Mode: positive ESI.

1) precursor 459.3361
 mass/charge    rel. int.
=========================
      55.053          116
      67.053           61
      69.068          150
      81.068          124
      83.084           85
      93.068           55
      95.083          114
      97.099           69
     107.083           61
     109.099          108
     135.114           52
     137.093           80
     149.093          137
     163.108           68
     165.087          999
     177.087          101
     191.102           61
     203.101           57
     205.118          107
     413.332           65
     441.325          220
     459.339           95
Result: Losses from the precursor: H2O to 441.325. Small ions: 69.068 C5H9+, 55.053 C4H7+. RT 8.6 min.

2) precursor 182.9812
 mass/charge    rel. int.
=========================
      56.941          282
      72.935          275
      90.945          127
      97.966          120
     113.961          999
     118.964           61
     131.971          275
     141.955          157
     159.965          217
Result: Reads as inorganic or metal-containing ion. Confidence 0.80. RT 8.3 min.

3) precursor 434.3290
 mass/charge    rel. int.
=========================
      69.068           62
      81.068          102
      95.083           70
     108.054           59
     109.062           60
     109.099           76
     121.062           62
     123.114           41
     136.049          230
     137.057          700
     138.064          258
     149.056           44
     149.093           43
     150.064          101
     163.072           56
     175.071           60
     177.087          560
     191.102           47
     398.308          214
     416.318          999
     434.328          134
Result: Losses from the precursor: H2O to 416.318, 2 H2O to 398.308. Small ions: 69.068 C5H9+. RT 8.2 min.

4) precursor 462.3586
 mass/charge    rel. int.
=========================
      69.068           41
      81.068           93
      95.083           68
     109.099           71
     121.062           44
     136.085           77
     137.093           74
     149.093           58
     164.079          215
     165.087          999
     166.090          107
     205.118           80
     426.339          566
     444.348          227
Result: Ion formula probably C28H48NO4+. Another ion of the same compound would help confirm this. Some main peaks are unassigned, so the spectrum may be mixed. RT 8.1 min.

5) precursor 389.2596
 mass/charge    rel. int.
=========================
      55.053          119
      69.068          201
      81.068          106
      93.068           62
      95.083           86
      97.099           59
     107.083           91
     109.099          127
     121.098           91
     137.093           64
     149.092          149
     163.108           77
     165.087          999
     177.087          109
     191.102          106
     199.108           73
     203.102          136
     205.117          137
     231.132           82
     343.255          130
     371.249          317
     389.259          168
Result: Losses from the precursor: H2O to 371.249, CH2O2 to 343.255. Small ions: 69.068 C5H9+, 55.053 C4H7+. RT 8.0 min.

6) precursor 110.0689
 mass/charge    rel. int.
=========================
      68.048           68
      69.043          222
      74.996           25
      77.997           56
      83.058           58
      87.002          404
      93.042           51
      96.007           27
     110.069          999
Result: Losses from the precursor: NH3 to 93.042, HCN to 83.058. Small ions: 69.043 C3H5N2+. RT 8.6 min.

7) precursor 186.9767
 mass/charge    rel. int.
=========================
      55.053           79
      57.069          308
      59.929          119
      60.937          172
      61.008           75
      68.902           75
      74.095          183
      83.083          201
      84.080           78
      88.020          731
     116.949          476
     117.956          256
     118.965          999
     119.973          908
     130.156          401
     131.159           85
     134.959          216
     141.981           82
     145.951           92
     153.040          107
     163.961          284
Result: Reads as inorganic or metal-containing ion. Confidence 0.80. RT 8.3 min.

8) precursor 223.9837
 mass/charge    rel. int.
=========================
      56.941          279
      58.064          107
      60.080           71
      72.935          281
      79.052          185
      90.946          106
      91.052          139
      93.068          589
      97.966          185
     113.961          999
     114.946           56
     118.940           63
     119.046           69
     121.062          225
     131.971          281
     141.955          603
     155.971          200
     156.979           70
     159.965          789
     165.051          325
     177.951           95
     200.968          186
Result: No annotation. RT 8.4 min.

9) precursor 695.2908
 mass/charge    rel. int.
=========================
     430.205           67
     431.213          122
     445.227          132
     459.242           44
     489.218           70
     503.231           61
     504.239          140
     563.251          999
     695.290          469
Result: Losses from the precursor: C5H8O4 to 563.251. Candidate ion formulas, none certain: C34H47O15+ 0.35. RT 8.2 min.

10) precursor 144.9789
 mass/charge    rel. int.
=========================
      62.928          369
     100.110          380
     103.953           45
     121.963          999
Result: Reads as inorganic or metal-containing ion. Confidence 0.80. RT 8.6 min.

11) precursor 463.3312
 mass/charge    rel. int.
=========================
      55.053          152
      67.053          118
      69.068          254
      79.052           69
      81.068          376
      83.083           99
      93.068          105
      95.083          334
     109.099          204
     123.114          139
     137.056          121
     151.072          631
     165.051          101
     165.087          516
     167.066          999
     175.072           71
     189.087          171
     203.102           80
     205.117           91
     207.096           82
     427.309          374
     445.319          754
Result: Losses from the precursor: H2O to 445.319, 2 H2O to 427.309. Small ions: 69.068 C5H9+, 55.053 C4H7+. RT 8.2 min.

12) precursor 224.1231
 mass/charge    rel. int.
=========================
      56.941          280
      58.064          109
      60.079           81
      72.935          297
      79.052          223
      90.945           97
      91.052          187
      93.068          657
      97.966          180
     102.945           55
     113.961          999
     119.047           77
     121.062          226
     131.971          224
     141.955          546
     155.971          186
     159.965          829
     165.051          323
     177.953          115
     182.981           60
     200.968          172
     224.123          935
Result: Losses from the precursor: C3H9N to 165.051. Small ions: 60.079 C3H10N+, 58.064 C3H8N+. RT 8.2 min.

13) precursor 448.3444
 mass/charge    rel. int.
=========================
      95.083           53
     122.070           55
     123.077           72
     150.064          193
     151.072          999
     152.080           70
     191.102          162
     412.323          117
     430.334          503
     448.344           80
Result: Losses from the precursor: H2O to 430.334, 2 H2O to 412.323. RT 8.5 min.

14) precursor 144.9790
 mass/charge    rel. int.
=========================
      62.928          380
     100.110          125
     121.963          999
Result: Reads as inorganic or metal-containing ion. Confidence 0.80. RT 8.1 min.

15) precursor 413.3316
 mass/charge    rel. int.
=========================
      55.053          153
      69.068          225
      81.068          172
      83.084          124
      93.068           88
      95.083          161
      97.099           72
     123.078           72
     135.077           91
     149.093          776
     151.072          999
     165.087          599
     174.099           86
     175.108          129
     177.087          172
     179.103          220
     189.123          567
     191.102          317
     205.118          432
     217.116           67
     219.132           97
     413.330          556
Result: Small ions: 69.068 C5H9+, 55.053 C4H7+. RT 8.6 min.

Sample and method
Organism or sample type: Mus musculus
Acquired on: Q Exactive
Dataset: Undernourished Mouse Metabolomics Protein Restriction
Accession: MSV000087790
